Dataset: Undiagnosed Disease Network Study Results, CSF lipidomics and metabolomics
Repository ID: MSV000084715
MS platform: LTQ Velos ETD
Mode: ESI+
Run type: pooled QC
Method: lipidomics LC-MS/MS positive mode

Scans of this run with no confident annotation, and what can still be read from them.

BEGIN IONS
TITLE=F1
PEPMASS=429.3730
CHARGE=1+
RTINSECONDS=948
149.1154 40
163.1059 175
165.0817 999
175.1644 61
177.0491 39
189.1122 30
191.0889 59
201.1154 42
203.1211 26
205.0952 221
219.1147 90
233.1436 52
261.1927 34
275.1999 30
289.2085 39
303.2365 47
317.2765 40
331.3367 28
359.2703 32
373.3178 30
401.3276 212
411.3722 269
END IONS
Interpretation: Ion formula C29H49O2+; adduct and structure open. This scan alone may not settle the call. Much of the strong signal is not assigned to this ion.

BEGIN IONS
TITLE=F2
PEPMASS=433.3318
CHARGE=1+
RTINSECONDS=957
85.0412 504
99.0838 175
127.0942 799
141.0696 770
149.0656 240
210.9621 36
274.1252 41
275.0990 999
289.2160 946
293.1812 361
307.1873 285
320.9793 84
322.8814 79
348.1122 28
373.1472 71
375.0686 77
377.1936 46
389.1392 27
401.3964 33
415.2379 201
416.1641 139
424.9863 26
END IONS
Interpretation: Tentative composition C27H45O4+. Much of the strong signal is not assigned to this ion.

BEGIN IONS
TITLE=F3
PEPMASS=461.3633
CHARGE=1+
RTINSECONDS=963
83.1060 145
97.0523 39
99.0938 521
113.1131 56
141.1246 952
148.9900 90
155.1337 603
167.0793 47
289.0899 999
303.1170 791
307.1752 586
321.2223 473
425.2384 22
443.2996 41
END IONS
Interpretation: Ion formula C29H49O4+; adduct and structure open. This scan alone may not settle the call. Much of the strong signal is not assigned to this ion.

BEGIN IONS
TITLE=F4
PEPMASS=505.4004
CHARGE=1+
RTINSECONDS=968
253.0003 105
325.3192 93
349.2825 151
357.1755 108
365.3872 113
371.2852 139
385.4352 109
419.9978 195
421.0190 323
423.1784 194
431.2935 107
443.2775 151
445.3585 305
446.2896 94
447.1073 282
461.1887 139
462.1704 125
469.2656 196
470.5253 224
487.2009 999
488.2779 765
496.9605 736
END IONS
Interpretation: Tentative composition C30H53N2O4+. This scan alone may not settle the call. Much of the strong signal is not assigned to this ion.

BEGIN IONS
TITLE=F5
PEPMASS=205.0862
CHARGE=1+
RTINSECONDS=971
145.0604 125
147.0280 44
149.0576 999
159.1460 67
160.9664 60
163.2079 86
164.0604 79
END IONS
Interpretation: Ion formula C12H13O3+; adduct and structure open. This scan alone may not settle the call. Much of the strong signal is not assigned to this ion.

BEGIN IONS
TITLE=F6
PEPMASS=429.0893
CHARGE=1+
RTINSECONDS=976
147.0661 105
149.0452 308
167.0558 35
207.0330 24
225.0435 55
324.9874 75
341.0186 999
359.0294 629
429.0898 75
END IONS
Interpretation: Reads as siloxane background ion. Confidence 0.95.

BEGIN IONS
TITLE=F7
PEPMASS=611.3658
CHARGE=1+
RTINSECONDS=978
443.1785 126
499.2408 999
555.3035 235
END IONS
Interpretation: Tentative composition C40H52O3P+. Likely class: Benzene and substituted derivatives. Confidence 0.66.
Ranked candidates for C40H51O3P [M+H]+: 10% CC(C)(C)c1ccc(OP(Oc2ccc(-c3ccccc3)cc2)Oc2ccc(C(C)(C)C)cc2C(C)(C)C)c(C(C)(C)C)c1 (in silico); 90% something else
Peaks: 443.1785 C28H28O3P+; 499.2408 C32H36O3P+; 555.3035 C36H44O3P+ loss of C4H8

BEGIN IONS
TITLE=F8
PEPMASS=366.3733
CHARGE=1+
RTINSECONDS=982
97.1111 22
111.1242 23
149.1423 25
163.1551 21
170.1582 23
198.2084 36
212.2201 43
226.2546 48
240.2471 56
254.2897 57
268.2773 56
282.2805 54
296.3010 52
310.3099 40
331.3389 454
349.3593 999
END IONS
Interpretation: Ion formula C24H48NO+; adduct and structure open. This scan alone may not settle the call. Much of the strong signal is not assigned to this ion.

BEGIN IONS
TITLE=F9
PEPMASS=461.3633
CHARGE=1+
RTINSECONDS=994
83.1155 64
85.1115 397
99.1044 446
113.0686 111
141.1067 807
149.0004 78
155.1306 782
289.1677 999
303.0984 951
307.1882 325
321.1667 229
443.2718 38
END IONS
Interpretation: Tentative composition C29H49O4+. This scan alone may not settle the call. Much of the strong signal is not assigned to this ion.

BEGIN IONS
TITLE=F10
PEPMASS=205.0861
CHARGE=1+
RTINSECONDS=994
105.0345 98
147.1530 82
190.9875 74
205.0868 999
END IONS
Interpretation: Tentative composition C12H13O3+.

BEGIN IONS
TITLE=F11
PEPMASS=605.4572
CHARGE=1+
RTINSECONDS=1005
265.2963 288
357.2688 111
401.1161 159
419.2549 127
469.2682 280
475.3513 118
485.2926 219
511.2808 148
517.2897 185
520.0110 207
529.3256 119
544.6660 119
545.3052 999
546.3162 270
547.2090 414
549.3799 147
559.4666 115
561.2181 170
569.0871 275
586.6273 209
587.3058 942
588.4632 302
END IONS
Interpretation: Tentative composition C40H61O4+.

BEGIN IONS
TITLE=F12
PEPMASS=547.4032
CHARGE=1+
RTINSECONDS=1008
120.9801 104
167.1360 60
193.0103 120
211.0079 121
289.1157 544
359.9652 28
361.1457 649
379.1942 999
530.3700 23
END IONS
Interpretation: Tentative composition C30H59O6S+. This scan alone may not settle the call. Much of the strong signal is not assigned to this ion.

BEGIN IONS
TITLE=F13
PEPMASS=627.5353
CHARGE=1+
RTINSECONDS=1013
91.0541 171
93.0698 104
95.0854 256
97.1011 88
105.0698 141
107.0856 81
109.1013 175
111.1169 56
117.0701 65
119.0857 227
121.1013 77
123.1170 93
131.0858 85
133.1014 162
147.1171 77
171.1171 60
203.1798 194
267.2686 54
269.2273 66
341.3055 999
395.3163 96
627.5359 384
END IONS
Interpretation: Tentative composition C41H71O4+.
Peaks: 91.0541 C7H7+; 93.0698 C7H9+; 95.0854 C7H11+; 97.1011 C7H13+; 105.0698 C8H9+; 107.0856 C8H11+; 109.1013 C8H13+; 111.1169 C8H15+; 117.0701 C9H9+; 119.0857 C9H11+; 121.1013 C9H13+; 123.1170 C9H15+; 131.0858 C10H11+; 133.1014 C10H13+; 147.1171 C11H15+; 171.1171 C13H15+; 203.1798 C15H23+; 267.2686 C18H35O+; 269.2273 C20H29+; 341.3055 C21H41O3+; 395.3163 C24H43O4+; 627.5359 precursor

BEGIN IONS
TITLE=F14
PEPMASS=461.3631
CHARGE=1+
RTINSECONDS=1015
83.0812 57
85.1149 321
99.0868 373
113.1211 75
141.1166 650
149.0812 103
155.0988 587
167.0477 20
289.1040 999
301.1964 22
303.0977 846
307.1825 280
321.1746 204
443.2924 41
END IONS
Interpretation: Tentative composition C29H49O4+. This scan alone may not settle the call. Much of the strong signal is not assigned to this ion.

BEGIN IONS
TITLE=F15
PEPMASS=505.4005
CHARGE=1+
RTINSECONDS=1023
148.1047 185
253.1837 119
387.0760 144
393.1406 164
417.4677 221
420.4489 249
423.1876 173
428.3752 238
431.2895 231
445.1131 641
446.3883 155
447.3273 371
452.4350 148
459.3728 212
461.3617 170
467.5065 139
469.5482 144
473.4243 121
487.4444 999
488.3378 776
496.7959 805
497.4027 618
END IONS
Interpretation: Tentative composition C30H53N2O4+. This scan alone may not settle the call. Much of the strong signal is not assigned to this ion.

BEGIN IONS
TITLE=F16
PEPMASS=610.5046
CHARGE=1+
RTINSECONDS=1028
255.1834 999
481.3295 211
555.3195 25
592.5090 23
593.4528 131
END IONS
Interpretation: Tentative composition C36H68NO6+. Confidence 0.76.

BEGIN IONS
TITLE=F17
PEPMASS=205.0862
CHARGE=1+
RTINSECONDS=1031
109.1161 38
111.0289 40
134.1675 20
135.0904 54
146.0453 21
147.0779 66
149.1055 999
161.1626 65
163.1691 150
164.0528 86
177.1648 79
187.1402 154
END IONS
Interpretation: Tentative composition C12H13O3+. This scan alone may not settle the call. Much of the strong signal is not assigned to this ion.

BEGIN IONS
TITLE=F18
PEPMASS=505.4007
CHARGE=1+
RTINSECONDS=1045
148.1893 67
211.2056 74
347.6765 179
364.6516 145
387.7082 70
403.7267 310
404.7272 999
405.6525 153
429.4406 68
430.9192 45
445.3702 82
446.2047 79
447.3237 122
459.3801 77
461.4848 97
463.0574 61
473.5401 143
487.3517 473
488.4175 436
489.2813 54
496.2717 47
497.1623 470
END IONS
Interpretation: Tentative composition C30H53N2O4+. This scan alone may not settle the call.

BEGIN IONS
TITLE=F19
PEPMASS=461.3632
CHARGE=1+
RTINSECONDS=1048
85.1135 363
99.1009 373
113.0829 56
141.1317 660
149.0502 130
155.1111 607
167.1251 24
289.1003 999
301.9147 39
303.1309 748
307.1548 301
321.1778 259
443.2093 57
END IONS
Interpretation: Ion formula C29H49O4+; adduct and structure open. This scan alone may not settle the call. Much of the strong signal is not assigned to this ion.

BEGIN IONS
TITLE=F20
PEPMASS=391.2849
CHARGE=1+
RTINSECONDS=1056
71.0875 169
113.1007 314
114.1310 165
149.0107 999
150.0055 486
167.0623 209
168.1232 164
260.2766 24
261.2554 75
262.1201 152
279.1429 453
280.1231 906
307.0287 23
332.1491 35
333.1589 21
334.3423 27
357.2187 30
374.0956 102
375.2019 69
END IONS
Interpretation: Tentative composition C24H39O4+. This scan alone may not settle the call. Much of the strong signal is not assigned to this ion.

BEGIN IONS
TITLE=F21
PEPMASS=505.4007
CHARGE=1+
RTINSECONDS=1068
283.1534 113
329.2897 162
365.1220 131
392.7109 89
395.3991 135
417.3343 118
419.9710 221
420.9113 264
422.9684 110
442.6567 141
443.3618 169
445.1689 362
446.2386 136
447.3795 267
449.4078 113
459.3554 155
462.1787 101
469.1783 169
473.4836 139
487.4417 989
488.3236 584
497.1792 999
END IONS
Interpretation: Tentative composition C30H53N2O4+. This scan alone may not settle the call. Much of the strong signal is not assigned to this ion.

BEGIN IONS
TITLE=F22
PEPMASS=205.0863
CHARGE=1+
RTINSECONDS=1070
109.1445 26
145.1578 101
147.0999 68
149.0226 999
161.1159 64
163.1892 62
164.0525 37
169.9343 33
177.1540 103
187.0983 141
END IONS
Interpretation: Ion formula C12H13O3+; adduct and structure open. This scan alone may not settle the call.
